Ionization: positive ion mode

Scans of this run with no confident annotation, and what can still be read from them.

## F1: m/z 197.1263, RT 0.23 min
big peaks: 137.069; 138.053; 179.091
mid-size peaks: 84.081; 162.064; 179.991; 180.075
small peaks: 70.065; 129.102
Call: The ion is C8H18N2NaO2+. Another ion of the same compound would help confirm this.

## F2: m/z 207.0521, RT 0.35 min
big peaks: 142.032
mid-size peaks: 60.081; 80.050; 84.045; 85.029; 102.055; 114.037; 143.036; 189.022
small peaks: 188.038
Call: Likely formula C7H11NO4S ([M+H]+, ion C7H12NO4S+). What was isolated is the M+1 isotope of that ion. (p = 0.80)

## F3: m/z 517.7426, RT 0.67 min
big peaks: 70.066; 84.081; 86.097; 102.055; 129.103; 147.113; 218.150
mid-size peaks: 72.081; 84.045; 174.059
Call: Small ions: 147.113 C6H15N2O2+, 129.103 C6H13N2O+, 102.055 C4H8NO2+, 86.097 C5H12N+, 84.081 C5H10N+, 84.045 C4H6NO+, 72.081 C4H10N+, 70.066 C4H8N+. Often a marker: 86.097 (leucine or isoleucine immonium), 84.081 (lysine or pipecolate immonium), 84.045 (glutamate or glutamine fragment); isomers are possible.

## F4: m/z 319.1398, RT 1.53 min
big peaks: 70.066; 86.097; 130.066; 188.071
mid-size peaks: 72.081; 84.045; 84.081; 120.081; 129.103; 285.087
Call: [M+H]+ of C15H18N4O4; probably Asn-Trp, NC(=O)CC(N)C(=O)NC(Cc1c[nH]c2ccccc12)C(=O)O or a near isomer. Likely class: Carboxylic acids and derivatives. (p = 0.71).
Peaks:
m/z 70.066 C4H8N+
m/z 72.081 C4H10N+
m/z 84.045 C4H6NO+
m/z 84.081 C5H10N+
m/z 86.097 C5H12N+
m/z 120.081 C8H10N+
m/z 129.103 C6H13N2O+
m/z 130.066 C9H8N+
m/z 188.071 C11H10NO2+
Structure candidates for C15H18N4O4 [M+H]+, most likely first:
Asn-Trp, NC(=O)CC(N)C(=O)NC(Cc1c[nH]c2ccccc12)C(=O)O, p=71%
not listed, p=29%

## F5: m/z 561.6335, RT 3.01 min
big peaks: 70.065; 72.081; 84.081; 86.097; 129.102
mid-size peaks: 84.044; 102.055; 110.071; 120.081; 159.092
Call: Small ions: 159.092 C10H11N2+, 120.081 C8H10N+, 110.071 C5H8N3+, 102.055 C4H8NO2+, 86.097 C5H12N+, 84.081 C5H10N+, 84.044 C4H6NO+, 72.081 C4H10N+, 70.065 C4H8N+. Often a marker: 120.081 (phenylalanine immonium), 110.071 (histidine immonium), 86.097 (leucine or isoleucine immonium); isomers are possible.

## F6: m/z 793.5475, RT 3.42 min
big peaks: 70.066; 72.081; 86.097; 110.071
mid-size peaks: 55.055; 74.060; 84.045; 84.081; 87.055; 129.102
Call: Small ions: 129.102 C6H13N2O+, 110.071 C5H8N3+, 87.055 C3H7N2O+, 86.097 C5H12N+, 84.081 C5H10N+, 84.045 C4H6NO+, 74.060 C3H8NO+, 72.081 C4H10N+, 70.066 C4H8N+, 55.055 C4H7+. Often a marker: 110.071 (histidine immonium), 86.097 (leucine or isoleucine immonium), 84.081 (lysine or pipecolate immonium); isomers are possible.

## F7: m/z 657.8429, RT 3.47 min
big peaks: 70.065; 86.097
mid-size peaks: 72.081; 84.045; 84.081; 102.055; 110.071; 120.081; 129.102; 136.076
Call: Small ions: 120.081 C8H10N+, 110.071 C5H8N3+, 102.055 C4H8NO2+, 86.097 C5H12N+, 84.081 C5H10N+, 84.045 C4H6NO+, 72.081 C4H10N+, 70.065 C4H8N+. Often a marker: 120.081 (phenylalanine immonium), 110.071 (histidine immonium), 86.097 (leucine or isoleucine immonium); isomers are possible.

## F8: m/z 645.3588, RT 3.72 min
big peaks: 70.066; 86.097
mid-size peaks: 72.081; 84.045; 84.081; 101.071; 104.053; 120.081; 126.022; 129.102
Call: Small ions: 120.081 C8H10N+, 101.071 C4H9N2O+, 86.097 C5H12N+, 84.081 C5H10N+, 84.045 C4H6NO+, 72.081 C4H10N+, 70.066 C4H8N+. Often a marker: 120.081 (phenylalanine immonium), 86.097 (leucine or isoleucine immonium), 84.081 (lysine or pipecolate immonium); isomers are possible.

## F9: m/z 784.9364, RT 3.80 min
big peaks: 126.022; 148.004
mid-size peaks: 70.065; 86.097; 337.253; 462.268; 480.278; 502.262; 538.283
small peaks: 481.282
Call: Small ions: 86.097 C5H12N+, 70.065 C4H8N+. Often a marker: 86.097 (leucine or isoleucine immonium), 70.065 (proline immonium); isomers are possible.

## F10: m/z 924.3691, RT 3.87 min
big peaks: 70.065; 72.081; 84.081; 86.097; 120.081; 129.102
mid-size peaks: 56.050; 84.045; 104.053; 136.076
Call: Small ions: 136.076 C8H10NO+, 120.081 C8H10N+, 86.097 C5H12N+, 84.081 C5H10N+, 84.045 C4H6NO+, 72.081 C4H10N+, 70.065 C4H8N+, 56.050 C3H6N+. Often a marker: 136.076 (tyrosine immonium), 120.081 (phenylalanine immonium), 86.097 (leucine or isoleucine immonium); isomers are possible.

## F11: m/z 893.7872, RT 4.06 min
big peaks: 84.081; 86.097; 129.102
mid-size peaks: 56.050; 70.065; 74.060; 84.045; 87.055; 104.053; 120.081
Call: Small ions: 120.081 C8H10N+, 87.055 C3H7N2O+, 86.097 C5H12N+, 84.081 C5H10N+, 84.045 C4H6NO+, 74.060 C3H8NO+, 70.065 C4H8N+, 56.050 C3H6N+. Often a marker: 120.081 (phenylalanine immonium), 86.097 (leucine or isoleucine immonium), 84.081 (lysine or pipecolate immonium); isomers are possible.

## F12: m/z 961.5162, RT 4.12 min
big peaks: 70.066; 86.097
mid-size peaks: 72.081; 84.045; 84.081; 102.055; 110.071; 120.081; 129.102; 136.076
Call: Small ions: 136.076 C8H10NO+, 120.081 C8H10N+, 110.071 C5H8N3+, 102.055 C4H8NO2+, 86.097 C5H12N+, 84.081 C5H10N+, 84.045 C4H6NO+, 72.081 C4H10N+, 70.066 C4H8N+. Often a marker: 136.076 (tyrosine immonium), 120.081 (phenylalanine immonium), 110.071 (histidine immonium); isomers are possible.

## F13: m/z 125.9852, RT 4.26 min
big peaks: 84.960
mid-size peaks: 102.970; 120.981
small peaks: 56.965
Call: Reads as calcium adduct ion (CaC3H4NO2+). (p = 0.89)

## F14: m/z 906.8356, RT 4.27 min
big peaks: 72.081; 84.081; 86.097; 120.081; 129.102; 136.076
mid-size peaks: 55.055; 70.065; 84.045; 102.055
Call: Small ions: 136.076 C8H10NO+, 129.102 C6H13N2O+, 120.081 C8H10N+, 102.055 C4H8NO2+, 86.097 C5H12N+, 84.081 C5H10N+, 84.045 C4H6NO+, 72.081 C4H10N+, 70.065 C4H8N+, 55.055 C4H7+. Often a marker: 136.076 (tyrosine immonium), 120.081 (phenylalanine immonium), 86.097 (leucine or isoleucine immonium); isomers are possible.

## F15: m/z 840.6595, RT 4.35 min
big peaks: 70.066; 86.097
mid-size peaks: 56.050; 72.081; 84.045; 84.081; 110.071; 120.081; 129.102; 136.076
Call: Small ions: 136.076 C8H10NO+, 120.081 C8H10N+, 86.097 C5H12N+, 84.081 C5H10N+, 84.045 C4H6NO+, 72.081 C4H10N+, 70.066 C4H8N+, 56.050 C3H6N+. Often a marker: 136.076 (tyrosine immonium), 120.081 (phenylalanine immonium), 86.097 (leucine or isoleucine immonium); isomers are possible.

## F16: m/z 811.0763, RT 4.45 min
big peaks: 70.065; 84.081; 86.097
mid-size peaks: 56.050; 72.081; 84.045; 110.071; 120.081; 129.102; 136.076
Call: Small ions: 136.076 C8H10NO+, 120.081 C8H10N+, 110.071 C5H8N3+, 86.097 C5H12N+, 84.081 C5H10N+, 84.045 C4H6NO+, 72.081 C4H10N+, 70.065 C4H8N+, 56.050 C3H6N+. Often a marker: 136.076 (tyrosine immonium), 120.081 (phenylalanine immonium), 110.071 (histidine immonium); isomers are possible.

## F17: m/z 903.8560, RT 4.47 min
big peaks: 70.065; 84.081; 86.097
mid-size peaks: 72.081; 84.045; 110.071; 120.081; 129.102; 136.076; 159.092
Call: Small ions: 159.092 C10H11N2+, 120.081 C8H10N+, 110.071 C5H8N3+, 86.097 C5H12N+, 84.081 C5H10N+, 84.045 C4H6NO+, 72.081 C4H10N+, 70.065 C4H8N+. Often a marker: 120.081 (phenylalanine immonium), 110.071 (histidine immonium), 86.097 (leucine or isoleucine immonium); isomers are possible.

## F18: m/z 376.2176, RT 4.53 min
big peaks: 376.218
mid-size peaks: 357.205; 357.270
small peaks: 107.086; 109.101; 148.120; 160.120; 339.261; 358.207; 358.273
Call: Ion formula probably C20H32NaO5+. What was isolated is the M+1 isotope of that ion.

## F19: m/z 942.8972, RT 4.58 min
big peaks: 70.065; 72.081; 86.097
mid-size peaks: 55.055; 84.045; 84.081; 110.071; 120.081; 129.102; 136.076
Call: Small ions: 136.076 C8H10NO+, 120.081 C8H10N+, 110.071 C5H8N3+, 86.097 C5H12N+, 84.081 C5H10N+, 84.045 C4H6NO+, 72.081 C4H10N+, 70.065 C4H8N+, 55.055 C4H7+. Often a marker: 136.076 (tyrosine immonium), 120.081 (phenylalanine immonium), 86.097 (leucine or isoleucine immonium); isomers are possible.

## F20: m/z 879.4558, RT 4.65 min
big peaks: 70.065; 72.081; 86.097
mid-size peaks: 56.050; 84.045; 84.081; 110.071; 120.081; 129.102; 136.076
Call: Small ions: 136.076 C8H10NO+, 120.081 C8H10N+, 110.071 C5H8N3+, 86.097 C5H12N+, 84.081 C5H10N+, 84.045 C4H6NO+, 72.081 C4H10N+, 70.065 C4H8N+, 56.050 C3H6N+. Often a marker: 136.076 (tyrosine immonium), 120.081 (phenylalanine immonium), 110.071 (histidine immonium); isomers are possible.

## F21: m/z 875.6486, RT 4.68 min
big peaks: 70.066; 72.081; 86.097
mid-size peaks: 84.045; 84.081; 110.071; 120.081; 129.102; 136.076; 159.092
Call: Small ions: 159.092 C10H11N2+, 136.076 C8H10NO+, 120.081 C8H10N+, 110.071 C5H8N3+, 86.097 C5H12N+, 84.081 C5H10N+, 84.045 C4H6NO+, 72.081 C4H10N+, 70.066 C4H8N+. Often a marker: 136.076 (tyrosine immonium), 120.081 (phenylalanine immonium), 110.071 (histidine immonium); isomers are possible.

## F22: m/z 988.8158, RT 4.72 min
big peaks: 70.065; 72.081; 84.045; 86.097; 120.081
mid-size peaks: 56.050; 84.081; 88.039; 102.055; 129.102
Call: Small ions: 120.081 C8H10N+, 102.055 C4H8NO2+, 88.039 C3H6NO2+, 86.097 C5H12N+, 84.081 C5H10N+, 84.045 C4H6NO+, 72.081 C4H10N+, 70.065 C4H8N+, 56.050 C3H6N+. Often a marker: 120.081 (phenylalanine immonium), 86.097 (leucine or isoleucine immonium), 84.081 (lysine or pipecolate immonium); isomers are possible.

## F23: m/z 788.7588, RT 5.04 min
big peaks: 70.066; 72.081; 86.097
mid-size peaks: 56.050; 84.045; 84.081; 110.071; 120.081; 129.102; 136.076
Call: Small ions: 120.081 C8H10N+, 110.071 C5H8N3+, 86.097 C5H12N+, 84.081 C5H10N+, 84.045 C4H6NO+, 72.081 C4H10N+, 70.066 C4H8N+, 56.050 C3H6N+. Often a marker: 120.081 (phenylalanine immonium), 110.071 (histidine immonium), 84.081 (lysine or pipecolate immonium); isomers are possible.

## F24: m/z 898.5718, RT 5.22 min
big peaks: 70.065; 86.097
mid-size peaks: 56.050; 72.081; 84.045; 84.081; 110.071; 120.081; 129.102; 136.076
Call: Small ions: 136.076 C8H10NO+, 120.081 C8H10N+, 110.071 C5H8N3+, 86.097 C5H12N+, 84.081 C5H10N+, 84.045 C4H6NO+, 72.081 C4H10N+, 70.065 C4H8N+, 56.050 C3H6N+. Often a marker: 136.076 (tyrosine immonium), 120.081 (phenylalanine immonium), 110.071 (histidine immonium); isomers are possible.

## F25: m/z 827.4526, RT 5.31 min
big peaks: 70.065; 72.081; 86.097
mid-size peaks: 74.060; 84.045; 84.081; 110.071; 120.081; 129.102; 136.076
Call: Small ions: 136.076 C8H10NO+, 120.081 C8H10N+, 110.071 C5H8N3+, 86.097 C5H12N+, 84.081 C5H10N+, 84.045 C4H6NO+, 74.060 C3H8NO+, 72.081 C4H10N+, 70.065 C4H8N+. Often a marker: 136.076 (tyrosine immonium), 120.081 (phenylalanine immonium), 110.071 (histidine immonium); isomers are possible.

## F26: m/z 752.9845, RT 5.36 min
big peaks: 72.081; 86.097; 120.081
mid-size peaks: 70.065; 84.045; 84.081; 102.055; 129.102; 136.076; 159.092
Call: Small ions: 159.092 C10H11N2+, 120.081 C8H10N+, 102.055 C4H8NO2+, 86.097 C5H12N+, 84.081 C5H10N+, 84.045 C4H6NO+, 72.081 C4H10N+, 70.065 C4H8N+. Often a marker: 159.092 (tryptophan immonium), 120.081 (phenylalanine immonium), 86.097 (leucine or isoleucine immonium); isomers are possible.

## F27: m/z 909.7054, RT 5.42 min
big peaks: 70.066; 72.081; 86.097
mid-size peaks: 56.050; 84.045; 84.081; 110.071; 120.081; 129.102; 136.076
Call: Small ions: 136.076 C8H10NO+, 129.102 C6H13N2O+, 120.081 C8H10N+, 110.071 C5H8N3+, 86.097 C5H12N+, 84.081 C5H10N+, 84.045 C4H6NO+, 72.081 C4H10N+, 70.066 C4H8N+, 56.050 C3H6N+. Often a marker: 136.076 (tyrosine immonium), 120.081 (phenylalanine immonium), 110.071 (histidine immonium); isomers are possible.

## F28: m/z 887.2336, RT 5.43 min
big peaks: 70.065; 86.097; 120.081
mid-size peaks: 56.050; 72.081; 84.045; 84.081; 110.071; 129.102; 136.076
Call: Small ions: 136.076 C8H10NO+, 129.102 C6H13N2O+, 120.081 C8H10N+, 110.071 C5H8N3+, 86.097 C5H12N+, 84.081 C5H10N+, 84.045 C4H6NO+, 72.081 C4H10N+, 70.065 C4H8N+, 56.050 C3H6N+. Often a marker: 136.076 (tyrosine immonium), 120.081 (phenylalanine immonium), 110.071 (histidine immonium); isomers are possible.

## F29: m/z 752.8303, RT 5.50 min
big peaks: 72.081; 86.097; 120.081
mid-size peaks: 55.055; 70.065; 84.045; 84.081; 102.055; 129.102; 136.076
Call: Small ions: 136.076 C8H10NO+, 120.081 C8H10N+, 102.055 C4H8NO2+, 86.097 C5H12N+, 84.081 C5H10N+, 84.045 C4H6NO+, 72.081 C4H10N+, 70.065 C4H8N+, 55.055 C4H7+. Often a marker: 136.076 (tyrosine immonium), 120.081 (phenylalanine immonium), 86.097 (leucine or isoleucine immonium); isomers are possible.

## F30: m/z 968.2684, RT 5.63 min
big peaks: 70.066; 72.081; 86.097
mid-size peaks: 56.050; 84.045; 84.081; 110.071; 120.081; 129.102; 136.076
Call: Small ions: 136.076 C8H10NO+, 120.081 C8H10N+, 86.097 C5H12N+, 84.081 C5H10N+, 84.045 C4H6NO+, 72.081 C4H10N+, 70.066 C4H8N+, 56.050 C3H6N+. Often a marker: 136.076 (tyrosine immonium), 120.081 (phenylalanine immonium), 86.097 (leucine or isoleucine immonium); isomers are possible.

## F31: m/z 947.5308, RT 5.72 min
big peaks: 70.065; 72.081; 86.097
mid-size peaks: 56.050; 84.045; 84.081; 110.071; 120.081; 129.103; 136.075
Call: Small ions: 129.103 C6H13N2O+, 120.081 C8H10N+, 110.071 C5H8N3+, 86.097 C5H12N+, 84.081 C5H10N+, 84.045 C4H6NO+, 72.081 C4H10N+, 70.065 C4H8N+, 56.050 C3H6N+. Often a marker: 120.081 (phenylalanine immonium), 110.071 (histidine immonium), 86.097 (leucine or isoleucine immonium); isomers are possible.

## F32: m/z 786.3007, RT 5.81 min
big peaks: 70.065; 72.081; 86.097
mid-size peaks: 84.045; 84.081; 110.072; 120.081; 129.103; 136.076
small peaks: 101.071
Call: Small ions: 136.076 C8H10NO+, 129.103 C6H13N2O+, 120.081 C8H10N+, 101.071 C4H9N2O+, 86.097 C5H12N+, 84.081 C5H10N+, 84.045 C4H6NO+, 72.081 C4H10N+, 70.065 C4H8N+. Often a marker: 136.076 (tyrosine immonium), 120.081 (phenylalanine immonium), 84.081 (lysine or pipecolate immonium); isomers are possible.

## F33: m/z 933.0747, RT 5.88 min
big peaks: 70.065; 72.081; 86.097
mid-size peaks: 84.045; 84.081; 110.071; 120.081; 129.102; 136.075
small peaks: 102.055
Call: Small ions: 120.081 C8H10N+, 110.071 C5H8N3+, 102.055 C4H8NO2+, 86.097 C5H12N+, 84.081 C5H10N+, 84.045 C4H6NO+, 72.081 C4H10N+, 70.065 C4H8N+. Often a marker: 120.081 (phenylalanine immonium), 110.071 (histidine immonium), 86.097 (leucine or isoleucine immonium); isomers are possible.

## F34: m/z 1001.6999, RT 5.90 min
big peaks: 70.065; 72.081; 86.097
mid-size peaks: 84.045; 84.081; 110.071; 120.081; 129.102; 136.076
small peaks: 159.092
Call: Small ions: 159.092 C10H11N2+, 120.081 C8H10N+, 110.071 C5H8N3+, 86.097 C5H12N+, 84.081 C5H10N+, 84.045 C4H6NO+, 72.081 C4H10N+, 70.065 C4H8N+. Often a marker: 120.081 (phenylalanine immonium), 110.071 (histidine immonium), 86.097 (leucine or isoleucine immonium); isomers are possible.
